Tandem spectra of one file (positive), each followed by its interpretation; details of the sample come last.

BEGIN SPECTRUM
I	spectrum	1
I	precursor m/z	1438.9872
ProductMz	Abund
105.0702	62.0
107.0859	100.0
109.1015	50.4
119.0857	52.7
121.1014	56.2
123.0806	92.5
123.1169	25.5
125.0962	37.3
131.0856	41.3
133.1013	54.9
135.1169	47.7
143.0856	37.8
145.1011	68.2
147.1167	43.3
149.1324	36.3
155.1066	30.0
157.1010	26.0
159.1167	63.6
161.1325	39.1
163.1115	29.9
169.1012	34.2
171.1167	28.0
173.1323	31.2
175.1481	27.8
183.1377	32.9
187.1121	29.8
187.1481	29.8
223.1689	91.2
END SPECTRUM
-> By mass alone: 169.1012 C13H13+, 161.1325 C12H17+, 149.1324 C11H17+, 145.1011 C11H13+, 143.0856 C11H11+, 135.1169 C10H15+, 133.1013 C10H13+, 131.0856 C10H11+, 123.1169 C9H15+, 121.1014 C9H13+, 119.0857 C9H11+, 109.1015 C8H13+, 107.0859 C8H11+, 105.0702 C8H9+. No confident formula. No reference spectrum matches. Retention time: 18.1 min.

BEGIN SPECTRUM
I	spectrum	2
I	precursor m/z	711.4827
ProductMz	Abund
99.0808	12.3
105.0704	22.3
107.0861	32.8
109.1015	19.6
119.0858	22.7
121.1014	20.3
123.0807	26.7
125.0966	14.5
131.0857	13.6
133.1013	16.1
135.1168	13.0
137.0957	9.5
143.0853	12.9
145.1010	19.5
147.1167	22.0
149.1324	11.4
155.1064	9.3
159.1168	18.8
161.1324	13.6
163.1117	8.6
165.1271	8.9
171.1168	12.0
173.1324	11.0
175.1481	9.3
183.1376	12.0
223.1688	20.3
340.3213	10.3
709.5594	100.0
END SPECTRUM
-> By mass alone: 173.1324 C13H17+, 171.1168 C13H15+, 161.1324 C12H17+, 159.1168 C12H15+, 149.1324 C11H17+, 135.1168 C10H15+, 133.1013 C10H13+, 131.0857 C10H11+, 125.0966 C8H13O+, 123.0807 C8H11O+, 121.1014 C9H13+, 119.0858 C9H11+, 109.1015 C8H13+, 107.0861 C8H11+, 105.0704 C8H9+, 99.0808 C6H11O+. No confident formula. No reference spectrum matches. Retention time: 18.2 min.

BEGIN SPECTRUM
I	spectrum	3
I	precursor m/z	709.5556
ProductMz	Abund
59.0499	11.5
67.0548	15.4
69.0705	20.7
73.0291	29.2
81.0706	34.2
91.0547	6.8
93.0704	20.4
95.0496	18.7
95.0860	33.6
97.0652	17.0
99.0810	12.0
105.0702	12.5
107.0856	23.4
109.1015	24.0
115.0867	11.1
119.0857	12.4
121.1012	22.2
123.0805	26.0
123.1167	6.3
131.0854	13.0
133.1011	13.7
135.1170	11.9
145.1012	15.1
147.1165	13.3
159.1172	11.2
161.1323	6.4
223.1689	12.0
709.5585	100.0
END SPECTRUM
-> By mass alone: 159.1172 C12H15+, 145.1012 C11H13+, 135.1170 C10H15+, 133.1011 C10H13+, 131.0854 C10H11+, 123.1167 C9H15+, 121.1012 C9H13+, 119.0857 C9H11+, 115.0867 C5H11N2O+, 109.1015 C8H13+, 107.0856 C8H11+, 105.0702 C8H9+, 99.0810 C6H11O+, 97.0652 C6H9O+, 95.0860 C7H11+, 95.0496 C6H7O+, 93.0704 C7H9+, 91.0547 C7H7+, 81.0706 C6H9+, 73.0291 C3H5O2+, 69.0705 C5H9+, 67.0548 C5H7+, 59.0499 C3H7O+. No confident formula. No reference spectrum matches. Retention time: 18.2 min.

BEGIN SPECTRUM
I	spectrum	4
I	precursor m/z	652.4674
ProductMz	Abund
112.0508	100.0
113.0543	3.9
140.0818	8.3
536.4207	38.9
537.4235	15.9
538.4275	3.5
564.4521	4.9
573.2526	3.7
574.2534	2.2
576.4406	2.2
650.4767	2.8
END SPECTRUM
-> By mass alone: 140.0818 C6H10N3O+, 112.0508 C4H6N3O+. Formula candidates: C39H62N3O5+, score 0.15. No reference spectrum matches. Retention time: 17.9 min.

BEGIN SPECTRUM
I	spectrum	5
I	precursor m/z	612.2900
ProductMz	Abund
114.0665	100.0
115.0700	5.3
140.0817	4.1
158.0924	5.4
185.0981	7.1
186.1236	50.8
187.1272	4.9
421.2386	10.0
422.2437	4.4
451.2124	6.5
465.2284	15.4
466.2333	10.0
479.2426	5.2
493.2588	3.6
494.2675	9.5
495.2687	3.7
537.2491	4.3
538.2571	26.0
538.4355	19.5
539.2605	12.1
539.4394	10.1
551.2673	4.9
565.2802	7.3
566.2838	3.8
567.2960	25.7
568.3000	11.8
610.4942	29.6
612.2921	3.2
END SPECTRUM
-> By mass alone: 158.0924 C6H12N3O2+, 114.0665 C4H8N3O+. No confident formula. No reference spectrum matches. Retention time: 18.2 min.

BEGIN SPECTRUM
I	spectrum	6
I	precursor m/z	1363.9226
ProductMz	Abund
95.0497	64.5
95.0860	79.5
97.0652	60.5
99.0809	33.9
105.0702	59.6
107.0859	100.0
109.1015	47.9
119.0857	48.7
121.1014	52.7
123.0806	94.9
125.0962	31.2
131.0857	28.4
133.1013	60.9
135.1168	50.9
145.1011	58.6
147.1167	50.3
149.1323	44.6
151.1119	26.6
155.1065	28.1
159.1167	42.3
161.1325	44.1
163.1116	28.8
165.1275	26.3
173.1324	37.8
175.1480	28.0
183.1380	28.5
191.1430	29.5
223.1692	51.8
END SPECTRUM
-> Best ion formula, uncertain: C76H131O20+. Retention time: 17.9 min.
Peak assignments: m/z 223.1692 C14H23O2+; m/z 191.1430 C13H19O+; m/z 183.1380 C11H19O2+; m/z 175.1480 C13H19+; m/z 173.1324 C13H17+; m/z 165.1275 C11H17O+; m/z 163.1116 C11H15O+; m/z 161.1325 C12H17+; m/z 159.1167 C12H15+; m/z 155.1065 C9H15O2+; m/z 151.1119 C10H15O+; m/z 149.1323 C11H17+; m/z 147.1167 C11H15+; m/z 145.1011 C11H13+; m/z 135.1168 C10H15+; m/z 133.1013 C10H13+; m/z 131.0857 C10H11+; m/z 125.0962 C8H13O+; m/z 123.0806 C8H11O+; m/z 121.1014 C9H13+; m/z 119.0857 C9H11+; m/z 109.1015 C8H13+; m/z 107.0859 C8H11+; m/z 105.0702 C8H9+; m/z 99.0809 C6H11O+; m/z 97.0652 C6H9O+; m/z 95.0860 C7H11+; m/z 95.0497 C6H7O+

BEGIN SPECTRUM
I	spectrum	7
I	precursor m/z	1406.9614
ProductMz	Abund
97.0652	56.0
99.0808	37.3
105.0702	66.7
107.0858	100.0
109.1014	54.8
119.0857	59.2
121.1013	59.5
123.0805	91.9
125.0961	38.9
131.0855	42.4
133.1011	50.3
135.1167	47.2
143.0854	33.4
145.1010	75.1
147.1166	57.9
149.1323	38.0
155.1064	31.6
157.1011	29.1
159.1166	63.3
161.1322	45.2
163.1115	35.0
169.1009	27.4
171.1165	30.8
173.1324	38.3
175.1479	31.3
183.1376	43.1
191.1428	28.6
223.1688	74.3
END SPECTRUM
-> Likely formula C78H132O20 ([M+NH4]+, ion C78H136NO20+). Retention time: 18.2 min.
Structure candidates for C78H132O20 [M+NH4]+, most likely first: Swinholide A, COC1CC(C)OC(CCC(C)C(O)C(C)C2OC(=O)C=CC(C)=CCC(O)CC3C=CCC(CC(OC)C(C)C(O)CC(O)C(C)C(C(C)C(O)C(C)CCC4CC(OC)CC(C)O4)OC(=O)C=CC(C)=CCC(O)CC4C=CCC(CC(OC)C(C)C(O)CC(O)C2C)O4)O3)C1 0.07; COC1CC(C)OC(CCC(C)C(O)C(C)C(O)C(C)C2CC(O)C(C)C(OC)CC3CC=CC(CC(O)CC=C(C)C=CC(=O)OC(C(C)CCC4CC(OC)CC(C)O4)C(C)C(O)C(C)C(O)CC(O)C(C)C(OC)CC4CC=CC(CC(O)CC=C(C)C=CC(=O)O2)O4)O3)C1 0.04; something else 0.89
Peak assignments: m/z 175.1479 C13H19+; m/z 173.1324 C13H17+; m/z 171.1165 C13H15+; m/z 169.1009 C13H13+; m/z 163.1115 C11H15O+; m/z 161.1322 C12H17+; m/z 159.1166 C12H15+; m/z 157.1011 C12H13+; m/z 155.1064 C9H15O2+; m/z 149.1323 C11H17+; m/z 147.1166 C11H15+; m/z 145.1010 C11H13+; m/z 143.0854 C11H11+; m/z 135.1167 C10H15+; m/z 133.1011 C10H13+; m/z 131.0855 C10H11+; m/z 125.0961 C8H13O+; m/z 123.0805 C8H11O+; m/z 121.1013 C9H13+; m/z 119.0857 C9H11+; m/z 109.1014 C8H13+; m/z 107.0858 C8H11+; m/z 105.0702 C8H9+; m/z 99.0808 C6H11O+; m/z 97.0652 C6H9O+

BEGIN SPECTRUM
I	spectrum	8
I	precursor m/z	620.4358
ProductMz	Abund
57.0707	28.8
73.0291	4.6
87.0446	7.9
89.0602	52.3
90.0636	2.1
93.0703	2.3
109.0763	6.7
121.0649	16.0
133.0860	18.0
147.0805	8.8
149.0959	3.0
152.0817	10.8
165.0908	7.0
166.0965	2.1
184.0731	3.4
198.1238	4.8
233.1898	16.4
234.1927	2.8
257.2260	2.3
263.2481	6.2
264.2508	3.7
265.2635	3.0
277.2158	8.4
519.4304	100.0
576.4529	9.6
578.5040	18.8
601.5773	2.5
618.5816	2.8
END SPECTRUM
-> Best ion formula, uncertain: C32H62NO10+. Retention time: 17.8 min.

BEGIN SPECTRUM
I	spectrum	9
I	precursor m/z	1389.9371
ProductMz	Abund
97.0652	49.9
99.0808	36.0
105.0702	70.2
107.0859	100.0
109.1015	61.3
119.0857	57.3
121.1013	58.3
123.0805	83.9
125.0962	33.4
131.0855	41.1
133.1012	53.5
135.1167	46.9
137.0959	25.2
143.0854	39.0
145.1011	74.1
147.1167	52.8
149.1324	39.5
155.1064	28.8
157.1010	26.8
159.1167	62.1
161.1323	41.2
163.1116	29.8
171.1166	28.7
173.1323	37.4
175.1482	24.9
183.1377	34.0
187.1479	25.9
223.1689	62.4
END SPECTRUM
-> Tentatively COC1CC(C)OC(CCC(C)C2OC(=O)C=CC(C)=CCC(O)CC3C=CCC(CC(OC)C(C)C(O)CC(O)C(C)C(O)C(C)C(C(C)CCC4CC(OC)CC(C)O4)OC(=O)C=CC(C)=CCC(O)CC4C=CCC(CC(OC)C(C)C(O)CC(O)C(C)C(O)C2C)O4)O3)C1 or a related isomer (C78H132O20, [M+H]+). Retention time: 18.1 min.
Peak assignments: m/z 183.1377 C11H19O2+; m/z 175.1482 C13H19+; m/z 173.1323 C13H17+; m/z 171.1166 C13H15+; m/z 163.1116 C11H15O+; m/z 161.1323 C12H17+; m/z 159.1167 C12H15+; m/z 157.1010 C12H13+; m/z 155.1064 C9H15O2+; m/z 149.1324 C11H17+; m/z 147.1167 C11H15+; m/z 145.1011 C11H13+; m/z 143.0854 C11H11+; m/z 137.0959 C9H13O+; m/z 135.1167 C10H15+; m/z 133.1012 C10H13+; m/z 131.0855 C10H11+; m/z 125.0962 C8H13O+; m/z 123.0805 C8H11O+; m/z 121.1013 C9H13+; m/z 119.0857 C9H11+; m/z 109.1015 C8H13+; m/z 107.0859 C8H11+; m/z 105.0702 C8H9+; m/z 99.0808 C6H11O+; m/z 97.0652 C6H9O+

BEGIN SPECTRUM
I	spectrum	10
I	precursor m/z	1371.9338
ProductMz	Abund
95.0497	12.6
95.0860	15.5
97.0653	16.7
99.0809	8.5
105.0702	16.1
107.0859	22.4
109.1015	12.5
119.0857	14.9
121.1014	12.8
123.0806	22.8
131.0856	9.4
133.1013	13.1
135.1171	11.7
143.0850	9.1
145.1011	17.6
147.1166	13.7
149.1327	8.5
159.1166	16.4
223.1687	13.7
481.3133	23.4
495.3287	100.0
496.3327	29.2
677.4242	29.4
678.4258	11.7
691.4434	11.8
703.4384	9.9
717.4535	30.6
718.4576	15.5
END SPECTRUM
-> Best ion formula, uncertain: C78H131O19+. This ion alone may not settle the call. Retention time: 18.1 min.
Peak assignments: m/z 495.3287 C35H43O2+; m/z 481.3133 C34H41O2+; m/z 159.1166 C12H15+; m/z 149.1327 C11H17+; m/z 147.1166 C11H15+; m/z 145.1011 C11H13+; m/z 135.1171 C10H15+; m/z 133.1013 C10H13+; m/z 131.0856 C10H11+; m/z 123.0806 C8H11O+; m/z 121.1014 C9H13+; m/z 119.0857 C9H11+; m/z 109.1015 C8H13+; m/z 107.0859 C8H11+; m/z 105.0702 C8H9+; m/z 99.0809 C6H11O+; m/z 97.0653 C6H9O+; m/z 95.0860 C7H11+; m/z 95.0497 C6H7O+

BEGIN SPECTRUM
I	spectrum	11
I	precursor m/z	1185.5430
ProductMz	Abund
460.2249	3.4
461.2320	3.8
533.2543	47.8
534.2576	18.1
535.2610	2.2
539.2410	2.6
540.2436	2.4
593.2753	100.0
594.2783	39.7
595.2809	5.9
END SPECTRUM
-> Best ion formula, uncertain: C70H73N8O10+. Much of the strong signal is not assigned to this ion. Retention time: 17.9 min.

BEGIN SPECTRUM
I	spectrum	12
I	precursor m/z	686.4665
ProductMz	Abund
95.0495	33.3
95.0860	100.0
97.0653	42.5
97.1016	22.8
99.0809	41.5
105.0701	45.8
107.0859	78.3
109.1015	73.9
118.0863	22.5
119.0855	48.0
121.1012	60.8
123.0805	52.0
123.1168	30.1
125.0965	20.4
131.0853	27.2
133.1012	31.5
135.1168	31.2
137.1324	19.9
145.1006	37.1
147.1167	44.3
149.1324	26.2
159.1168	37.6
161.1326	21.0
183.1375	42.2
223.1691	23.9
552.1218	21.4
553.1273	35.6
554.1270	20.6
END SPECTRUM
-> By mass alone: 161.1326 C12H17+, 159.1168 C12H15+, 149.1324 C11H17+, 137.1324 C10H17+, 135.1168 C10H15+, 133.1012 C10H13+, 131.0853 C10H11+, 125.0965 C8H13O+, 123.1168 C9H15+, 121.1012 C9H13+, 119.0855 C9H11+, 118.0863 C5H12NO2+, 109.1015 C8H13+, 107.0859 C8H11+, 105.0701 C8H9+, 99.0809 C6H11O+, 97.1016 C7H13+, 97.0653 C6H9O+, 95.0860 C7H11+, 95.0495 C6H7O+. No confident formula. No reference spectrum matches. Retention time: 18.1 min.

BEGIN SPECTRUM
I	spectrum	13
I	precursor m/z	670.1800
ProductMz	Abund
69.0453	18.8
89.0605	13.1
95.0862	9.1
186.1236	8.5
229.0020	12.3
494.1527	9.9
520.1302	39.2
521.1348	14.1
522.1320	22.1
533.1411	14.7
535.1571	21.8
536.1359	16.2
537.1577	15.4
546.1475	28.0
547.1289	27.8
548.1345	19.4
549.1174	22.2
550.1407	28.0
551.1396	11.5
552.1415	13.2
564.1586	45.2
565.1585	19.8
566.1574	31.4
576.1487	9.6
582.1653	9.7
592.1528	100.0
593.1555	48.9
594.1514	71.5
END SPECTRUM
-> By mass alone: 95.0862 C7H11+, 89.0605 C4H9O2+, 69.0453 C3H5N2+. No confident formula. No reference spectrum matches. Retention time: 18.0 min.

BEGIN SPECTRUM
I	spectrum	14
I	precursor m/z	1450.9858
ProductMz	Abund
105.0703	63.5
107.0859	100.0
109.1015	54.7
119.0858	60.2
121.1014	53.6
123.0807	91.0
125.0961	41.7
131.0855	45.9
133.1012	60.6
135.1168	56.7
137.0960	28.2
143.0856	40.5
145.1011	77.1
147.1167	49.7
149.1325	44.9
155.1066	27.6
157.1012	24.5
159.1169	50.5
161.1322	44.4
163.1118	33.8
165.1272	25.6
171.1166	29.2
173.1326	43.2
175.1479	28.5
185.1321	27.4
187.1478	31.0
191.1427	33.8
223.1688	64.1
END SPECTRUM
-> By mass alone: 173.1326 C13H17+, 159.1169 C12H15+, 157.1012 C12H13+, 149.1325 C11H17+, 145.1011 C11H13+, 143.0856 C11H11+, 135.1168 C10H15+, 133.1012 C10H13+, 131.0855 C10H11+, 123.0807 C8H11O+, 121.1014 C9H13+, 119.0858 C9H11+, 109.1015 C8H13+, 107.0859 C8H11+, 105.0703 C8H9+. No confident formula. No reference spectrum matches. Retention time: 18.2 min.

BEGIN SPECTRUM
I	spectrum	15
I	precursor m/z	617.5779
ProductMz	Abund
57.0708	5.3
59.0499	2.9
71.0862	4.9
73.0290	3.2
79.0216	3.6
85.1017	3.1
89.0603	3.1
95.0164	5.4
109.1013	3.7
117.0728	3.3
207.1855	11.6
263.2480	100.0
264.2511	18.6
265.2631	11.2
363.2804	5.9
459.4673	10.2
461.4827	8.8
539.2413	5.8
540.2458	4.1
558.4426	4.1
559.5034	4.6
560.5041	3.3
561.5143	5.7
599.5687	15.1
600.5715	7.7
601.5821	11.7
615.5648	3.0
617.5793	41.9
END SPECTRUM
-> Mass differences fit H2O to 599.5687. By mass alone: 57.0708 C4H9+. No confident formula. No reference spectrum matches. Retention time: 18.2 min.

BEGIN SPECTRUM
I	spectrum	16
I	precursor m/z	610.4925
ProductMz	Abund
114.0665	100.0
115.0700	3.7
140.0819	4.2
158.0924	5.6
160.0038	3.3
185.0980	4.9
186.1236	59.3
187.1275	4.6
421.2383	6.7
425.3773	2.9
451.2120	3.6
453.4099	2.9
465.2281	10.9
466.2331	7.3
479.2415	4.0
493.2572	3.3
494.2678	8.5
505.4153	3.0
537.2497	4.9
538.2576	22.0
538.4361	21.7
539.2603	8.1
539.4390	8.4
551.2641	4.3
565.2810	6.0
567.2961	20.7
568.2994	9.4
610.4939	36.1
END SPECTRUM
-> By mass alone: 158.0924 C6H12N3O2+, 114.0665 C4H8N3O+. No confident formula. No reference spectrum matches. Retention time: 18.2 min.

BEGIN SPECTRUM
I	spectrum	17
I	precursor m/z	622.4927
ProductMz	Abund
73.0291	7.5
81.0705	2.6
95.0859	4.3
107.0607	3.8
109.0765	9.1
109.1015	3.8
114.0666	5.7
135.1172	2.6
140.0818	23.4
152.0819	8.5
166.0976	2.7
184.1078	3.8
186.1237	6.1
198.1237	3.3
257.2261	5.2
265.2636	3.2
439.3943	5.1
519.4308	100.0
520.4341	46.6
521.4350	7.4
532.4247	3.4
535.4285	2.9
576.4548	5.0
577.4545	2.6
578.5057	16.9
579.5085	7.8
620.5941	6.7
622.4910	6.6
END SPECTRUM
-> Mass differences fit CO2 to 578.5057. By mass alone: 152.0819 C7H10N3O+, 140.0818 C6H10N3O+, 114.0666 C4H8N3O+, 109.0765 C6H9N2+, 73.0291 C3H5O2+. No confident formula. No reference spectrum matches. Retention time: 18.1 min.

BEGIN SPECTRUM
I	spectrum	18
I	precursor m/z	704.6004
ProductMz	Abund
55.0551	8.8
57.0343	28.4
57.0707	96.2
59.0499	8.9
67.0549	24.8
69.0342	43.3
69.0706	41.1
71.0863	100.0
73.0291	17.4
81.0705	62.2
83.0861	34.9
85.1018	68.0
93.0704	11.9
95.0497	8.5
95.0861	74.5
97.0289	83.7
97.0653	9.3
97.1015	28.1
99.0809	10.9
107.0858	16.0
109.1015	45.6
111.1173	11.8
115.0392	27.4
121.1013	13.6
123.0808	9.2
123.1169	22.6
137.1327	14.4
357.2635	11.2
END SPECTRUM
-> Tentatively CCCCCCC(C)CCCCCCCCCOCC(O)COC1C(O)C(O)C(O)C1OC(=O)CCCCCCCCCCC(C)CC or a related isomer (C40H78O8, [M+NH4]+). Retention time: 18.1 min.
Peak assignments: m/z 357.2635 C20H37O5+; m/z 137.1327 C10H17+; m/z 123.1169 C9H15+; m/z 123.0808 C8H11O+; m/z 121.1013 C9H13+; m/z 115.0392 C5H7O3+; m/z 111.1173 C8H15+; m/z 109.1015 C8H13+; m/z 107.0858 C8H11+; m/z 99.0809 C6H11O+; m/z 97.1015 C7H13+; m/z 97.0653 C6H9O+; m/z 97.0289 C5H5O2+; m/z 95.0861 C7H11+; m/z 95.0497 C6H7O+; m/z 93.0704 C7H9+; m/z 85.1018 C6H13+; m/z 83.0861 C6H11+; m/z 81.0705 C6H9+; m/z 73.0291 C3H5O2+; m/z 71.0863 C5H11+; m/z 69.0706 C5H9+; m/z 69.0342 C4H5O+; m/z 67.0549 C5H7+; m/z 59.0499 C3H7O+; m/z 57.0707 C4H9+; m/z 57.0343 C3H5O+; m/z 55.0551 C4H7+

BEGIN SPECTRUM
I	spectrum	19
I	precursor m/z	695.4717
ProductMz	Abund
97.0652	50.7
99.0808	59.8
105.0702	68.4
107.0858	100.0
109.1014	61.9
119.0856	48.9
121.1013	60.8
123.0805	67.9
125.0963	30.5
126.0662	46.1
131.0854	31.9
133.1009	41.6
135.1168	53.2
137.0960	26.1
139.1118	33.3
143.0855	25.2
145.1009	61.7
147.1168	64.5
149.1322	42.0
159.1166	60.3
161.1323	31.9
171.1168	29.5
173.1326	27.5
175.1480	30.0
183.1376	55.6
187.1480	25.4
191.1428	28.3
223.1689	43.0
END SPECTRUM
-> By mass alone: 173.1326 C13H17+, 171.1168 C13H15+, 147.1168 C11H15+, 143.0855 C11H11+, 135.1168 C10H15+, 131.0854 C10H11+, 126.0662 C5H8N3O+, 121.1013 C9H13+, 119.0856 C9H11+, 109.1014 C8H13+, 107.0858 C8H11+, 105.0702 C8H9+, 99.0808 C6H11O+, 97.0652 C6H9O+. No confident formula. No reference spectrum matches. Retention time: 17.9 min.

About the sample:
Organism or sample type: Theonella swinhoei
Acquired on: Q Exactive
Preparation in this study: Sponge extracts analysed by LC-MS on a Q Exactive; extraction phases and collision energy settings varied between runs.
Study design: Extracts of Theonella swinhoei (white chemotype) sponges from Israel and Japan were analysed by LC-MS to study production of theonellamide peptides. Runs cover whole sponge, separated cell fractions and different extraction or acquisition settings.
Material: sponge tissue
Project: Theonella swinhoei (white chemotype)
MassIVE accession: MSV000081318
